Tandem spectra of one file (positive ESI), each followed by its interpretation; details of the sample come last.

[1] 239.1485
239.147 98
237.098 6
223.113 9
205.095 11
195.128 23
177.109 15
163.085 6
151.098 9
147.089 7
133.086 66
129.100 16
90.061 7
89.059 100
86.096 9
By mass alone: 133.086 C6H13O3+, 89.059 C4H9O2+, 86.096 C5H12N+. Ranked ion formulas (unconfirmed): C10H23O6+ (score 0.32, explains 26%). Retention 142 s.

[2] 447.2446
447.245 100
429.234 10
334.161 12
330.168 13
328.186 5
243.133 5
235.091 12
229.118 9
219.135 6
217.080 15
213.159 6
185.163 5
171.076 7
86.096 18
Ion formula probably C19H35N4O8+. (p = 0.54). Retention 143 s.
Peak formulas, by exact mass: 86.096 C5H12N+; 171.076 C7H11N2O3+; 185.163 C10H21N2O+; 213.159 C11H21N2O2+; 217.080 C8H13N2O5+; 219.135 C12H17N3O+•; 235.091 C8H15N2O6+; 243.133 C11H19N2O4+; 330.168 C17H22N4O3+•; 429.234 C19H33N4O7+; 447.245 C19H35N4O8+ precursor

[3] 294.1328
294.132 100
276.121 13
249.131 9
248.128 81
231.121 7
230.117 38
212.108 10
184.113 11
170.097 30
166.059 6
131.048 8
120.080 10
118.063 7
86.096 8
Composition C15H20NO5+; not identified further. A better scan would help confirm this. (p = 0.95). Retention 143 s.
Peak formulas, by exact mass: 86.096 C5H12N+; 120.080 C8H10N+; 131.048 C9H7O+; 230.117 C14H16NO2+; 248.128 C14H18NO3+; 276.121 C15H18NO4+; 294.132 C15H20NO5+ precursor

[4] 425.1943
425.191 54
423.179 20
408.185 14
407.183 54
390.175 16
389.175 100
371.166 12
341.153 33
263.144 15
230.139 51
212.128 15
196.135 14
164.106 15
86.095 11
Neutral losses: H2O to 407.183. By mass alone: 164.106 C10H14NO+. Retention 144 s.

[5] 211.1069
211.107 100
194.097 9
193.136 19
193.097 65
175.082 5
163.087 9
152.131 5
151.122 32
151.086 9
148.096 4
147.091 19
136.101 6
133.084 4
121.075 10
Ion formula probably C10H15N2O3+. (p = 0.70). Retention 144 s.
Peak formulas, by exact mass: 121.075 C7H9N2+; 147.091 C9H11N2+; 151.086 C8H11N2O+; 163.087 C9H11N2O+; 193.097 C10H13N2O2+; 211.107 C10H15N2O3+ precursor

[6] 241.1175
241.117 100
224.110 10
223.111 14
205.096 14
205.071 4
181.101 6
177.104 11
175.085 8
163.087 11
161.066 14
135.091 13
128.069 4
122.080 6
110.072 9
Ion formula probably C11H17N2O4+. Another ion of the same compound would help confirm this. Retention 144 s.

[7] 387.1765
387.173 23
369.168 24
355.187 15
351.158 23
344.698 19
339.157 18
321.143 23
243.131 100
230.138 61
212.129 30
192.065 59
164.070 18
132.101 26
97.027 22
No confident match or formula. Retention 146 s.

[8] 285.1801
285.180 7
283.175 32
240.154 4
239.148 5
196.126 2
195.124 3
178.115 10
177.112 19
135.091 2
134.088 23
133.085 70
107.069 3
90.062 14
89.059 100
Ion formula probably C14H25N2O4+. Another ion of the same compound would help confirm this. (p = 0.88). Retention 148 s.

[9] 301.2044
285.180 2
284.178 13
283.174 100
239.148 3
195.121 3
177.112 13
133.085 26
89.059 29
By mass alone: 89.059 C4H9O2+. Retention 148 s.

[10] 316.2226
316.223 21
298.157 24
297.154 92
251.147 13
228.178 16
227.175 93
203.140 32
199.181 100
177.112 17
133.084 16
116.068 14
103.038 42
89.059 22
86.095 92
Ion C15H30N3O4+, likely [M+H]+ of C15H29N3O4; structure open. (p = 0.70). Retention 149 s.
Possible structures for C15H29N3O4 [M+H]+ (probability): Leu-Leu-Ala, CC(C)CC(N)C(=O)NC(CC(C)C)C(=O)NC(C)C(=O)O: 0.21; Ile-Ile-Ala, CCC(C)C(N)C(=O)NC(C(=O)NC(C)C(=O)O)C(C)CC: 0.13; Ile-Leu-Ala, CCC(C)C(N)C(=O)NC(CC(C)C)C(=O)NC(C)C(=O)O: 0.10; Leu-Ile-Ala, CCC(C)C(NC(=O)C(N)CC(C)C)C(=O)NC(C)C(=O)O: 0.07; something else: 0.49
Peak formulas, by exact mass: 86.095 C5H12N+; 103.038 C4H7O3+; 203.140 C12H17N3+•; 227.175 C12H23N2O2+; 316.223 C15H30N3O4+ precursor

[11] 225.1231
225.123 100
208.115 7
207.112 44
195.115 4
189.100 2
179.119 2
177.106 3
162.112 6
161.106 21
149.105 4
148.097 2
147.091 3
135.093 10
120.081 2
Composition C11H17N2O3+; not identified further. A better scan would help confirm this. (p = 0.95). Retention 150 s.
Peak formulas, by exact mass: 147.091 C9H11N2+; 161.106 C10H13N2+; 189.100 C11H13N2O+; 207.112 C11H15N2O2+; 225.123 C11H17N2O3+ precursor

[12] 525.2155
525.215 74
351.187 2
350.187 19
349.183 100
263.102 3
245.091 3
Ion C20H38NaO14+, likely [M+Na]+ of C20H38O14; structure open. A better scan would help confirm this. (p = 0.76). Retention 151 s.
Possible structures for C20H38O14 [M+Na]+ (probability): O=C(O)C1OC(OCCOCCOCCOCCOCCOCCOCCO)C(O)C(O)C1O (in silico): 0.12; something else: 0.88

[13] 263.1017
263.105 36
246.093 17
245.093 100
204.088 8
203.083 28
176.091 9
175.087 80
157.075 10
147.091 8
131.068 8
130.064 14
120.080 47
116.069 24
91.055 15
Composition C13H15N2O4+; not identified further. A better scan would help confirm this. Retention 152 s.

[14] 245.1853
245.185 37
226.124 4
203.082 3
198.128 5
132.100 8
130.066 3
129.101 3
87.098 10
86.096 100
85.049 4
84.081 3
Ion C12H25N2O3+, likely [M+H]+ of C12H24N2O3; structure open. Likely class: Carboxylic acids and derivatives. A better scan would help confirm this. (p = 0.89). Retention 152 s.
Possible structures for C12H24N2O3 [M+H]+ (probability): Leucylleucine, CC(C)CC(N)C(=O)NC(CC(C)C)C(=O)O: 0.10; H-Leu-Ile-OH, CCC(C)C(NC(=O)C(N)CC(C)C)C(=O)O: 0.06; something else: 0.84
Peak formulas, by exact mass: 86.096 C5H12N+; 132.100 C6H14NO2+; 245.185 C12H25N2O3+ precursor

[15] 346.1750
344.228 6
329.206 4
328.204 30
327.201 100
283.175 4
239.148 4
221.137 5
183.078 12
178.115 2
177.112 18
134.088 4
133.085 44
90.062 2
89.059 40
Ion formula probably C18H24N3O4+. A better scan would help confirm this. Some main peaks are unassigned, so the spectrum may be mixed. Retention 155 s.

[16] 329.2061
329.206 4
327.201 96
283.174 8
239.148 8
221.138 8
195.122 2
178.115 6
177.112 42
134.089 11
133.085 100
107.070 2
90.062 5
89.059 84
By mass alone: 133.085 C6H13O3+, 89.059 C4H9O2+. Retention 156 s.

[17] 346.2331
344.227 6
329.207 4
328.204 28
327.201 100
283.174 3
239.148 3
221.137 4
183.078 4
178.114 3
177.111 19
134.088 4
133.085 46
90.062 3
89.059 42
By mass alone: 133.085 C6H13O3+, 89.059 C4H9O2+. Retention 156 s.

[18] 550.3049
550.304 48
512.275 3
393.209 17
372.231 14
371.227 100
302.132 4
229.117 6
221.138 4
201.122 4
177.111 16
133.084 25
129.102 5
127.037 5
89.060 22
By mass alone: 129.102 C6H13N2O+, 89.060 C4H9O2+. Retention 160 s.

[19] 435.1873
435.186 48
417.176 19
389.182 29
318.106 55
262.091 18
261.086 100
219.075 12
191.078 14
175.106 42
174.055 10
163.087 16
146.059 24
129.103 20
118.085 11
Neutral losses: H2O to 417.176. Ranked ion formulas (unconfirmed): C20H27N4O7+ (score 0.58, explains 74%). If right, neutral C20H26N4O7, [M+H]+. If C20H27N4O7+: peaks explained: 417.176 C20H25N4O6+, 318.106 C15H16N3O5+, 261.086 C13H13N2O4+, 219.075 C11H11N2O3+, 175.106 C7H15N2O3+, 174.055 C10H8NO2+, 146.059 C9H8NO+, 118.085 C5H12NO2+. Retention 161 s.

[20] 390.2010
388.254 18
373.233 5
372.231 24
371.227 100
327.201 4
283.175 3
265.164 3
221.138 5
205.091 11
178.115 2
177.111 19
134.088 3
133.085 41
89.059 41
By mass alone: 133.085 C6H13O3+, 89.059 C4H9O2+. Retention 164 s.

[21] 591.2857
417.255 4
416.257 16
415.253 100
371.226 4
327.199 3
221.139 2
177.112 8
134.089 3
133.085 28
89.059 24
Neutral losses: C6H8O6 to 415.253. By mass alone: 133.085 C6H13O3+, 89.059 C4H9O2+. Ranked ion formulas (unconfirmed): C25H43N4O12+ (score 0.08, explains 85%). Retention 164 s.

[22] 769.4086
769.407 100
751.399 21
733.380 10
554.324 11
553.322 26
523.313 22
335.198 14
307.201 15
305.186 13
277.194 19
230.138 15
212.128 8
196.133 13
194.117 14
Unknown. Retention 164 s.

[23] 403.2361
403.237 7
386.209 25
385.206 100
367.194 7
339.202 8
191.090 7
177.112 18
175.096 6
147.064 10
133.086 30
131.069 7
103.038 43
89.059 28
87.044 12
Probably not a sample metabolite as such: magnesium adduct ion, MgC14H36N4O6Na+. (p = 0.73). Retention 164 s.

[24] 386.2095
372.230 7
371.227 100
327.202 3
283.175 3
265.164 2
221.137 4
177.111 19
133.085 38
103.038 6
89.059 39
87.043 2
By mass alone: 133.085 C6H13O3+, 103.038 C4H7O3+, 89.059 C4H9O2+. Retention 164 s.

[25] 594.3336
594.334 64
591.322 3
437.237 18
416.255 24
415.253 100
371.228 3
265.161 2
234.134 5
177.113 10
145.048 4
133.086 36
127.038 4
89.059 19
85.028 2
By mass alone: 133.086 C6H13O3+, 89.059 C4H9O2+. Retention 166 s.

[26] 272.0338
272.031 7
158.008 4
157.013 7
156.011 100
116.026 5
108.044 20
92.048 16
Ranked ion formulas (unconfirmed): C9H10N3O5S+ (score 0.17, explains 73%). Retention 167 s.

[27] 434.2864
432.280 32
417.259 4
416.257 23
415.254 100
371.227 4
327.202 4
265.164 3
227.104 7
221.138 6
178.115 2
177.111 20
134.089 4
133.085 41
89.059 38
Ion formula probably C18H42NO10+. What was isolated is the M+2 isotope of that ion. (p = 0.87). Retention 168 s.

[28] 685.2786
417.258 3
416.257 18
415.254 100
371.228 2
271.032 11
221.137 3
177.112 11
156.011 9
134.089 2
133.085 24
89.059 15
By mass alone: 133.085 C6H13O3+, 89.059 C4H9O2+. Retention 168 s.

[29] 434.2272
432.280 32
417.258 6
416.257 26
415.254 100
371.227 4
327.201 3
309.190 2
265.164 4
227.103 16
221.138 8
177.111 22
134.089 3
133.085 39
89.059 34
By mass alone: 133.085 C6H13O3+, 89.059 C4H9O2+. Retention 170 s.

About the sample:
Source: Homo sapiens
MS platform: maXis
Study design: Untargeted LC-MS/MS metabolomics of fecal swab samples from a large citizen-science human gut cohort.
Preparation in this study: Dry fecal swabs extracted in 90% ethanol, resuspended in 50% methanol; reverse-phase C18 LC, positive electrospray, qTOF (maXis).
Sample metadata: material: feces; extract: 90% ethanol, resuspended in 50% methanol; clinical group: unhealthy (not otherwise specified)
Data set: AmericanGut3K dataset
MassIVE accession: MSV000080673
